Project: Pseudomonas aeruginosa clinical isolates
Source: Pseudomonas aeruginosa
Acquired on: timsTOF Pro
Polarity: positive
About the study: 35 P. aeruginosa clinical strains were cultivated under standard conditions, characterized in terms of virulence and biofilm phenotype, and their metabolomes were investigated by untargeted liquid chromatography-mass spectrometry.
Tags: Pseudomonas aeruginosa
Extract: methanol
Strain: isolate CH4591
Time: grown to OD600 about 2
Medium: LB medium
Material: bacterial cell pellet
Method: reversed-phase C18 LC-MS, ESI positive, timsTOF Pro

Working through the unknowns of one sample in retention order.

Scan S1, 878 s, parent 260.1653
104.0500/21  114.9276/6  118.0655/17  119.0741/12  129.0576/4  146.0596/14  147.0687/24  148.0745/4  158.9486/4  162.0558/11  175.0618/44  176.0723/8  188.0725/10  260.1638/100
Likely formula C16H21NO2 ([M+H]+, ion C16H22NO2+). Estimated probability 0.93.
Structure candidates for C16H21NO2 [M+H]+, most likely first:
- 2-heptyl-3-hydroxy-4(1H)-Quinolone, CCCCCCCc1nc2ccccc2c(O)c1O, p=0.17
- other, p=0.83
Annotated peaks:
- 260.1638: precursor
- 162.0558: C9H8NO2+ (loss of C7H14)
- 147.0687: C9H9NO+•
- 146.0596: C9H8NO+
- 119.0741: C8H9N+•
- 118.0655: C8H8N+
- 104.0500: C7H6N+

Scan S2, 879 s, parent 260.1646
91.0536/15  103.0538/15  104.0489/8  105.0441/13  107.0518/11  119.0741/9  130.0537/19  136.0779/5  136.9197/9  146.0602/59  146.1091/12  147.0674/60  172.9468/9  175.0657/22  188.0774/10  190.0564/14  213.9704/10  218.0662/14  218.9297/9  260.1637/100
[M+H]+ of C16H21NO2, probably 2-heptyl-3-hydroxy-4(1H)-Quinolone, CCCCCCCc1nc2ccccc2c(O)c1O. Estimated probability 0.77.
Structure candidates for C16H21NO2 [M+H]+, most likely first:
- 2-heptyl-3-hydroxy-4(1H)-Quinolone, CCCCCCCc1nc2ccccc2c(O)c1O, p=0.77
- other, p=0.23
Annotated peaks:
- 260.1637: precursor
- 147.0674: C9H9NO+•
- 146.1091: C11H14+•
- 146.0602: C9H8NO+
- 119.0741: C8H9N+•
- 104.0489: C7H6N+
- 103.0538: C8H7+
- 91.0536: C7H7+

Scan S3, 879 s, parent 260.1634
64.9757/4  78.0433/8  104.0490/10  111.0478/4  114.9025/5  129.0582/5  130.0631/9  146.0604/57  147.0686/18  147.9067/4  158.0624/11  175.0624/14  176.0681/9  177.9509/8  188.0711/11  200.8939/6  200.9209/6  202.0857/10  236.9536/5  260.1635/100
Tentatively 2-heptyl-3-hydroxy-4(1H)-Quinolone, CCCCCCCc1nc2ccccc2c(O)c1O (C16H21NO2, [M+H]+). Class: Quinolines and derivatives. A better scan would help confirm this. Estimated probability 0.66.
Structure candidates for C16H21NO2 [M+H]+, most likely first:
- 2-heptyl-3-hydroxy-4(1H)-Quinolone, CCCCCCCc1nc2ccccc2c(O)c1O, p=0.66
- other, p=0.34
Annotated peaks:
- 260.1635: precursor
- 202.0857: C12H12NO2+ (loss of C4H10)
- 188.0711: C11H10NO2+ (loss of C5H12)
- 175.0624: C10H9NO2+•
- 147.0686: C9H9NO+•
- 146.0604: C9H8NO+
- 104.0490: C7H6N+
